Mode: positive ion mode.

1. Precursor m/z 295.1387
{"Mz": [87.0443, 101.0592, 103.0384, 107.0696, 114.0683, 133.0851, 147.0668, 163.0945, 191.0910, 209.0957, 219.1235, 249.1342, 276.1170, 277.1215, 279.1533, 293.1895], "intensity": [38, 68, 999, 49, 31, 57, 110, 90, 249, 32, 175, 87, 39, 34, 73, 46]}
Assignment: Ion formula probably C12H23O8+. Another ion of the same compound would help confirm this. Confidence 0.84. Observed at 145 s.
Fragment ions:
101.0592 C5H9O2+ (C7H14O6 lost)
103.0384 C4H7O3+ (C8H16O5 lost)
107.0696 C4H11O3+ (C8H12O5 lost)
133.0851 C6H13O3+ (C6H10O5 lost)
191.0910 C8H15O5+ (C4H8O3 lost)
219.1235 C10H19O5+ (C2H4O3 lost)
249.1342 C11H21O6+ (CH2O2 lost)

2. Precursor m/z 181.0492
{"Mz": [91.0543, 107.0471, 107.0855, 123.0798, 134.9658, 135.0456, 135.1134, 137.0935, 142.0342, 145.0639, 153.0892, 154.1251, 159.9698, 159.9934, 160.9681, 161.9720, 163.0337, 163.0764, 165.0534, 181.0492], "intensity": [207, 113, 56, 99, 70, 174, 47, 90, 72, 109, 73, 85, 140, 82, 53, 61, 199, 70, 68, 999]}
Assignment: Ion C9H9O4+, likely [M+H]+ of C9H8O4; structure open. Observed at 148 s.

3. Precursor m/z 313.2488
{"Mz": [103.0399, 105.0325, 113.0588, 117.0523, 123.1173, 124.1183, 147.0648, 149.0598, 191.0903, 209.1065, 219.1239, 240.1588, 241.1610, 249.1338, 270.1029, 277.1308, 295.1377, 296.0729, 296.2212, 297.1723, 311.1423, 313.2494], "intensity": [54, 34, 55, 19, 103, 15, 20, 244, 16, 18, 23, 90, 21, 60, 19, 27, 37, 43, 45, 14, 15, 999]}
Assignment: Ion formula probably C17H33N2O3+. Confidence 0.69. Observed at 149 s.
Candidates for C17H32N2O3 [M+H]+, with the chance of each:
CC1(C)CC(NC(=O)CCCCCCC(=O)O)CC(C)(C)N1 (in silico): 0.11
not listed: 0.89
Fragment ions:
103.0399 C4H7O3+
105.0325 C7H5O+
113.0588 C6H9O2+
123.1173 C9H15+ (C8H18N2O3 lost)
149.0598 C9H9O2+ (C8H24N2O lost)
240.1588 C13H22NO3+ (C4H11N lost)
296.2212 C17H30NO3+ (NH3 lost)
313.2494 precursor

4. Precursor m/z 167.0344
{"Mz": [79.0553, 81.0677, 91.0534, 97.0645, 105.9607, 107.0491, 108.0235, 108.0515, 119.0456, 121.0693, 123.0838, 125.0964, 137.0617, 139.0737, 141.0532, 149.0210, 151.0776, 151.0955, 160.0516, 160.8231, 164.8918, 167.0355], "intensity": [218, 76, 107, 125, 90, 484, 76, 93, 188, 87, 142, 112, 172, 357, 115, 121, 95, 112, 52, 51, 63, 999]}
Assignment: Small ions: 79.0553 C6H7+. Observed at 149 s.

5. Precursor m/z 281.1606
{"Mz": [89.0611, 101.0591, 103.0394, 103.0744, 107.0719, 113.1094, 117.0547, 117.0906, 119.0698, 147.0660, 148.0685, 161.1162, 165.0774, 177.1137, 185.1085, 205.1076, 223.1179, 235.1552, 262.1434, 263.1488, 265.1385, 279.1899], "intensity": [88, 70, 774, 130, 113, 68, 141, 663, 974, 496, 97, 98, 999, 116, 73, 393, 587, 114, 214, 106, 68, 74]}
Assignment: Tentative formulas, best first: C13H21N4O3+ (score 0.55, explains 91%). If right, neutral C13H20N4O3, [M+H]+. If C13H21N4O3+: main product ions: 235.1552 C12H19N4O+, 223.1179 C10H15N4O2+, 205.1076 C10H13N4O+, 185.1085 C12H13N2+, 165.0774 C7H9N4O+, 161.1162 C8H17O3+, 147.0660 C7H7N4+, 119.0698 C5H11O3+, 117.0906 C6H13O2+, 117.0547 C5H9O3+, 103.0744 C5H11O2+, 103.0394 C4H7O3+, 101.0591 C5H9O2+. Neutral losses: CH2O2 to 235.1552. Observed at 150 s.

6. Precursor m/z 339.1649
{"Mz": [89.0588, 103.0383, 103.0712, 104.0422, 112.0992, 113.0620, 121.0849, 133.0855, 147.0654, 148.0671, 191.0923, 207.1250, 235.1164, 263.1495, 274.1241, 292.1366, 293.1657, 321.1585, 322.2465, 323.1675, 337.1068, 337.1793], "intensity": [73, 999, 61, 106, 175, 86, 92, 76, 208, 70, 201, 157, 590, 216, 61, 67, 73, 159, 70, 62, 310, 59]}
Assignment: Ion C14H27O9+, likely [M+H]+ of C14H26O9; structure open. Confidence 0.86. Observed at 156 s.
Fragment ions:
89.0588 C4H9O2+
103.0383 C4H7O3+
121.0849 C5H13O3+
133.0855 C6H13O3+
147.0654 C6H11O4+ (C8H16O5 lost)
191.0923 C8H15O5+ (C6H12O4 lost)
235.1164 C10H19O6+ (C4H8O3 lost)
263.1495 C12H23O6+ (C2H4O3 lost)

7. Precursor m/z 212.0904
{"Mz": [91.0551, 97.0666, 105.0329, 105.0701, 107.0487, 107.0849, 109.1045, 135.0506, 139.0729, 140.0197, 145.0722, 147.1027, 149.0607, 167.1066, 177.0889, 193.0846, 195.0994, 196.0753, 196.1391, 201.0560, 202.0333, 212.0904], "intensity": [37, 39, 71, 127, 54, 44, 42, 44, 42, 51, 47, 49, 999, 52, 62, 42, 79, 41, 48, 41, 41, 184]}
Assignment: Ion formula C10H14NO4+; adduct and structure open. This scan alone may not settle the call. Confidence 0.96. Observed at 156 s.
Fragment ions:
105.0329 C7H5O+ (C3H9NO3 lost)
105.0701 C8H9+ (C2H5NO4 lost)
107.0487 C7H7O+ (C3H7NO3 lost)
107.0849 C8H11+ (C2H3NO4 lost)
149.0607 C9H9O2+ (CH5NO2 lost)
212.0904 precursor

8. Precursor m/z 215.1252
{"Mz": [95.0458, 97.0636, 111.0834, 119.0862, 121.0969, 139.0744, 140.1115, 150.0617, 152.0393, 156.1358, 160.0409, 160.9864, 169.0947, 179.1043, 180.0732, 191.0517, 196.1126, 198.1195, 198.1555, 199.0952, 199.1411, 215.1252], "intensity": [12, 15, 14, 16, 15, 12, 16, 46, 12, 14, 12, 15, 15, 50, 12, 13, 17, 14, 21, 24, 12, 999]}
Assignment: Neutral losses: 2 H2O to 179.1043. Observed at 157 s.

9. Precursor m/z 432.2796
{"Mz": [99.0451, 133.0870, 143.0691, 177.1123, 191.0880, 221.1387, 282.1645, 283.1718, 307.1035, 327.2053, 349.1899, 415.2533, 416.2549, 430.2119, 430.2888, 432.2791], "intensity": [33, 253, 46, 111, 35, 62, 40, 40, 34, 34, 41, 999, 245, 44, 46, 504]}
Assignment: [M+NH4]+ of C18H38O10, probably Nonaethylene glycol, OCCOCCOCCOCCOCCOCCOCCOCCOCCO. Confidence 0.83. Observed at 159 s.
Candidates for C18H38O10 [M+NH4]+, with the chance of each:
Nonaethylene glycol, OCCOCCOCCOCCOCCOCCOCCOCCOCCO: 0.83
not listed: 0.17
Fragment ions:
133.0870 C6H13O3+
143.0691 C7H11O3+
177.1123 C8H17O4+
221.1387 C10H21O5+
415.2533 C18H39O10+ (NH3 lost)
432.2791 precursor

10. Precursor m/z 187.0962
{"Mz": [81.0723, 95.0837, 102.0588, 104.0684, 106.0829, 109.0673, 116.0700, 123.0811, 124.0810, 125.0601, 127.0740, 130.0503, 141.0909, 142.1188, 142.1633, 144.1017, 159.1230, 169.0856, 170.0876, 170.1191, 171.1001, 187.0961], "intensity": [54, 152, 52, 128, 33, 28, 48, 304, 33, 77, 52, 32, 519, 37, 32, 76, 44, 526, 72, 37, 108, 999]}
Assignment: Ion C9H15O4+, likely [M+H]+ of C9H14O4; structure open. Confidence 0.78. Observed at 165 s.
Fragment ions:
123.0811 C8H11O+ (CH2O2 + H2O lost)
125.0601 C7H9O2+ (C2H6O2 lost)
127.0740 C7H11O2+ (C2H4O2 lost)
141.0909 C8H13O2+ (CH2O2 lost)
169.0856 C9H13O3+ (H2O lost)
187.0961 precursor

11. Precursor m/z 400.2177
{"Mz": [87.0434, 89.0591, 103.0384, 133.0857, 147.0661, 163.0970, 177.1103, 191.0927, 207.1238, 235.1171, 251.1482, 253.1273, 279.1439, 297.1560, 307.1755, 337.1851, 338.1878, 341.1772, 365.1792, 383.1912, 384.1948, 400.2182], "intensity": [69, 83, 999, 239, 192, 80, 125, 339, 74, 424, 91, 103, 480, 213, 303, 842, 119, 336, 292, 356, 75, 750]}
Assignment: Ion formula probably C16H34NO10+. Confidence 0.75. Observed at 165 s.
Fragment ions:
87.0434 C4H7O2+
89.0591 C4H9O2+
103.0384 C4H7O3+
133.0857 C6H13O3+
147.0661 C6H11O4+
163.0970 C7H15O4+
191.0927 C11H13NO2+•
207.1238 C9H19O5+ (C7H15NO5 lost)
235.1171 C10H19O6+ (C6H15NO4 lost)
251.1482 C11H23O6+ (C5H11NO4 lost)
253.1273 C10H21O7+ (C6H13NO3 lost)
279.1439 C12H23O7+ (C4H11NO3 lost)
307.1755 C14H27O7+ (C2H7NO3 lost)
337.1851 C15H29O8+ (CH5NO2 lost)
365.1792 C16H29O9+ (H2O + NH3 lost)
383.1912 C16H31O10+ (NH3 lost)

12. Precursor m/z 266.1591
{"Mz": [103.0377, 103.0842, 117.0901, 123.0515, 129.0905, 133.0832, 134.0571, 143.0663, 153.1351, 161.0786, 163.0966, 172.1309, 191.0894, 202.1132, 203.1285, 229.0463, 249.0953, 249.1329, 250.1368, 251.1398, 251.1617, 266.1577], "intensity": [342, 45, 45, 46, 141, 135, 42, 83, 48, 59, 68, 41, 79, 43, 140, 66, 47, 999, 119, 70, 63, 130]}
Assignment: Tentative formulas, best first: C11H24NO6+ (score 0.71, explains 51%). If C11H24NO6+: fragment formulas: 249.1329 C11H21O6+, 203.1285 C10H19O4+, 163.0966 C7H15O4+, 129.0905 C7H13O2+, 117.0901 C6H13O2+, 103.0377 C4H7O3+. Neutral losses: NH3 to 249.1329. Observed at 166 s.

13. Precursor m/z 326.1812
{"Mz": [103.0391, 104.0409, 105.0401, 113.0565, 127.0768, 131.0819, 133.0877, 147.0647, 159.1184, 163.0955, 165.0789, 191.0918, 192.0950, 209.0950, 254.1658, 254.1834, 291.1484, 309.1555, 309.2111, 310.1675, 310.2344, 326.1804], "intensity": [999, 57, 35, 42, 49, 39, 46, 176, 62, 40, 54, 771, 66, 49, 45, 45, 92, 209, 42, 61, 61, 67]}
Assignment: Tentative formulas, best first: C13H28NO8+ (score 0.67, explains 53%). If right, neutral C13H24O8, [M+NH4]+. If C13H28NO8+: main product ions: 309.1555 C13H25O8+, 191.0918 C8H15O5+, 163.0955 C7H15O4+, 147.0647 C6H11O4+, 103.0391 C4H7O3+. Neutral losses: NH3 to 309.1555. Observed at 167 s.

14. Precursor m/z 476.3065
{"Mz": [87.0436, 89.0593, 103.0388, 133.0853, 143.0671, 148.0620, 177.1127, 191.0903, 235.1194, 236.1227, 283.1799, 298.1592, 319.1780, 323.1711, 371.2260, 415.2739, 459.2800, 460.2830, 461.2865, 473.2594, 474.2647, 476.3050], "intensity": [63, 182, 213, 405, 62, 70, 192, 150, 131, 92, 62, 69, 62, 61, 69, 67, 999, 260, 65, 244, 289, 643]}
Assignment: [M+NH4]+ of C20H42O11, probably decaethylene glycol, OCCOCCOCCOCCOCCOCCOCCOCCOCCOCCO. Confidence 0.85. Observed at 167 s.
Candidates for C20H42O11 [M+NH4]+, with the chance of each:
decaethylene glycol, OCCOCCOCCOCCOCCOCCOCCOCCOCCOCCO: 0.85
not listed: 0.15
Fragment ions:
87.0436 C4H7O2+
89.0593 C4H9O2+
103.0388 C4H7O3+
133.0853 C6H13O3+
177.1127 C8H17O4+
191.0903 C8H15O5+
235.1194 C13H17NO3+•
371.2260 C16H35O9+ (C4H11NO2 lost)
459.2800 C20H43O11+ (NH3 lost)
476.3050 precursor

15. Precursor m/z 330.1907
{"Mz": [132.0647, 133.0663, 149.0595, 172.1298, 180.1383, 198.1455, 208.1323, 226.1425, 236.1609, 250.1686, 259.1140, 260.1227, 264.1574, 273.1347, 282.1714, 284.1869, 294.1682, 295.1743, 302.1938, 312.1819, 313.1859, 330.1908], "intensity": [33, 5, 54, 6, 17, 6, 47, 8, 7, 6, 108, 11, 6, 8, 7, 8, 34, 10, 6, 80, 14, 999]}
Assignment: Ion C16H28NO6+, likely [M+H]+ of C16H27NO6; structure open. Confidence 0.71. Observed at 174 s.
Fragment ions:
132.0647 C5H10NO3+ (C11H18O3 lost)
149.0595 C9H9O2+ (C7H19NO4 lost)
180.1383 C11H18NO+ (C5H10O5 lost)
208.1323 C12H18NO2+ (C4H10O4 lost)
226.1425 C12H20NO3+ (C4H8O3 lost)
264.1574 C15H22NO3+ (CH6O3 lost)
273.1347 C13H21O6+ (C3H7N lost)
282.1714 C15H24NO4+ (CH4O2 lost)
284.1869 C15H26NO4+ (CH2O2 lost)
294.1682 C16H24NO4+ (2 H2O lost)
302.1938 C15H28NO5+ (CO lost)
312.1819 C16H26NO5+ (H2O lost)
330.1908 precursor

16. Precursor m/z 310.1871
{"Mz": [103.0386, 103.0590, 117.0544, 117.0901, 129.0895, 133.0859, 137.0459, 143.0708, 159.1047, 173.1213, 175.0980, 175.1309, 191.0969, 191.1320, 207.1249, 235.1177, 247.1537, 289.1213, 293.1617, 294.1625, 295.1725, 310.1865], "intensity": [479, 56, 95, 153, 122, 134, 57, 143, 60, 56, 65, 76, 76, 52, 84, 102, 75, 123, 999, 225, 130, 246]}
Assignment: Neutral losses: NH3 to 293.1617. Small ions: 117.0544 C5H9O3+, 103.0386 C4H7O3+. Observed at 179 s.

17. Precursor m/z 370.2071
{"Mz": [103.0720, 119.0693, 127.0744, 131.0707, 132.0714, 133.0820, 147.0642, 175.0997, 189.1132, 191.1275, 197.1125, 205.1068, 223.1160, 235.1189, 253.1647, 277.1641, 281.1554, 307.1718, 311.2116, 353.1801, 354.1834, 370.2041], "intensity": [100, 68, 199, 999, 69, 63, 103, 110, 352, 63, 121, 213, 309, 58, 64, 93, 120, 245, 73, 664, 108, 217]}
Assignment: Tentative formulas, best first: C15H32NO9+ (score 0.78, explains 68%). If right, neutral C15H28O9, [M+NH4]+. If C15H32NO9+: fragment formulas: 353.1801 C15H29O9+, 277.1641 C13H25O6+, 253.1647 C11H25O6+, 235.1189 C10H19O6+, 223.1160 C9H19O6+, 205.1068 C9H17O5+, 191.1275 C9H19O4+, 189.1132 C9H17O4+, 147.0642 C6H11O4+, 131.0707 C6H11O3+, 127.0744 C7H11O2+, 119.0693 C5H11O3+. Neutral losses: NH3 to 353.1801. Observed at 182 s.

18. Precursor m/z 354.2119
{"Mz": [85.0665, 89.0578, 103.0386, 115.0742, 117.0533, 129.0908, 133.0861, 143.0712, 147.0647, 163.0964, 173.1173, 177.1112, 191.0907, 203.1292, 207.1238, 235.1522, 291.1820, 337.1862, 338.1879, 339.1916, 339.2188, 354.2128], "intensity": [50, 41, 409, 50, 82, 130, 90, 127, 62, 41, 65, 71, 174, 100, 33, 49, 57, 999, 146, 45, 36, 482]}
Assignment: Ion formula probably C15H32NO8+. The call may need more than this one scan. Confidence 0.65. Observed at 187 s.
Fragment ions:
103.0386 C4H7O3+
115.0742 C6H11O2+
117.0533 C5H9O3+
129.0908 C7H13O2+
133.0861 C6H13O3+
143.0712 C7H11O3+
147.0647 C6H11O4+
163.0964 C7H15O4+ (C8H17NO4 lost)
173.1173 C9H17O3+ (C6H15NO5 lost)
177.1112 C8H17O4+ (C7H15NO4 lost)
191.0907 C8H15O5+ (C7H17NO3 lost)
235.1522 C11H23O5+ (C4H9NO3 lost)
291.1820 C14H27O6+ (CH5NO2 lost)
337.1862 C15H29O8+ (NH3 lost)
354.2128 precursor

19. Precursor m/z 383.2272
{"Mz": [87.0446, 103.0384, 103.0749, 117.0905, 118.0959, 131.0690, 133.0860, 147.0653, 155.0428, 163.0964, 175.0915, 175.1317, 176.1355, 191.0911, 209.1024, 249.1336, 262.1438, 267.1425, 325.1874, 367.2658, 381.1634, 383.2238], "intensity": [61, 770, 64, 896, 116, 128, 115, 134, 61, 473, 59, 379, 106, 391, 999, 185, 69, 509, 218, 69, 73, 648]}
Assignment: Tentative formulas, best first: C17H35O9+ (score 0.63, explains 82%). If right, neutral C17H34O9, [M+H]+. If C17H35O9+: peaks explained: 325.1874 C14H29O8+, 267.1425 C11H23O7+, 249.1336 C11H21O6+, 209.1024 C8H17O6+, 191.0911 C8H15O5+, 163.0964 C7H15O4+, 147.0653 C6H11O4+, 133.0860 C6H13O3+, 131.0690 C6H11O3+, 117.0905 C6H13O2+, 103.0749 C5H11O2+, 103.0384 C4H7O3+, 87.0446 C4H7O2+. Observed at 189 s.

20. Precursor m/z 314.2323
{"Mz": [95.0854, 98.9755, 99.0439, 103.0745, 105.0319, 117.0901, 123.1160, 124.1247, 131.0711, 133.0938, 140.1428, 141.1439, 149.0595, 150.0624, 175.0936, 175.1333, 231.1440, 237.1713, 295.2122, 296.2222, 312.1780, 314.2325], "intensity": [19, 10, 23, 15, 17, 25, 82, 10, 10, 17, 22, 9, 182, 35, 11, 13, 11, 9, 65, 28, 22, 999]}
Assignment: Ion formula probably C17H32NO4+. Confidence 0.83. Observed at 189 s.
Fragment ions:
95.0854 C7H11+
99.0439 C5H7O2+
103.0745 C5H11O2+
117.0901 C6H13O2+ (C11H19NO2 lost)
123.1160 C9H15+ (C8H17NO4 lost)
131.0711 C6H11O3+ (C11H21NO lost)
140.1428 C9H18N+ (C8H14O4 lost)
149.0595 C9H9O2+ (C8H23NO2 lost)
295.2122 C17H29NO3+•
296.2222 C17H30NO3+ (H2O lost)
314.2325 precursor

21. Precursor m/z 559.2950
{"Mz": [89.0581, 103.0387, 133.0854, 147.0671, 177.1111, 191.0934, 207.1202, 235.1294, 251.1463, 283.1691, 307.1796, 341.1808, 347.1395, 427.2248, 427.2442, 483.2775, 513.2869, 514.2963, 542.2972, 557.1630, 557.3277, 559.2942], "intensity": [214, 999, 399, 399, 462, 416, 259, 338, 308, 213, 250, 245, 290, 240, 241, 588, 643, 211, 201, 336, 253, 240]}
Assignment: Neutral losses: CH2O2 to 513.2869. Small ions: 103.0387 C4H7O3+. Observed at 192 s.

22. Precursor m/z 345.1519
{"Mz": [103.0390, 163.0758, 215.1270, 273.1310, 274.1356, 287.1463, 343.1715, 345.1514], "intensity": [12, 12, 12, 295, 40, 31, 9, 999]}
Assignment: Ion C14H26NaO8+, likely [M+Na]+ of C14H26O8; structure open. Confidence 0.77. Observed at 193 s.
Fragment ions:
163.0758 C10H11O2+ (C4H15NaO6 lost)
215.1270 C11H19O4+ (C3H7NaO4 lost)
287.1463 C12H24NaO6+ (C2H2O2 lost)
345.1514 precursor

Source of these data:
Instrument: maXis
Run type: blank
Data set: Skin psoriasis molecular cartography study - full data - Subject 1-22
Keywords: Skin, Psoriasis
